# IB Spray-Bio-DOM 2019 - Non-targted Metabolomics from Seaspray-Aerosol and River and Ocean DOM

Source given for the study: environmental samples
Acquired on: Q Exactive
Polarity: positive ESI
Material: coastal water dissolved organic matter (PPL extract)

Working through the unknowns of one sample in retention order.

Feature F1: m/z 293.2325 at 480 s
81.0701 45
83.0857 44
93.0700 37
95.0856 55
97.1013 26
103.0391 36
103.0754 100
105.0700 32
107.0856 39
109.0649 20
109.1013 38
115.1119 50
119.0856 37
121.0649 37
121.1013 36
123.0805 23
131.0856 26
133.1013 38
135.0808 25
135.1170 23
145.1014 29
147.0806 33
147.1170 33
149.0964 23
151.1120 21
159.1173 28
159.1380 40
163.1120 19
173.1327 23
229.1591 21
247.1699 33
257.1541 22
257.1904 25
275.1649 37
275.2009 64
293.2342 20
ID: Best ion formula, uncertain: C15H33O5+. (p = 0.77)

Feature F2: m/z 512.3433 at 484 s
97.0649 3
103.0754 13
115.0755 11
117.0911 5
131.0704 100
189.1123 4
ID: Best ion formula, uncertain: C24H50NO10+. (p = 0.59)

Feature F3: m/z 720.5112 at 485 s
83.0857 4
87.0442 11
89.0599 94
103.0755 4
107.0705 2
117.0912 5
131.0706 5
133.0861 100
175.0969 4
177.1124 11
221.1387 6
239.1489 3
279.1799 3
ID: Low-mass fragments fit 89.0599 C4H9O2+, 87.0442 C4H7O2+.
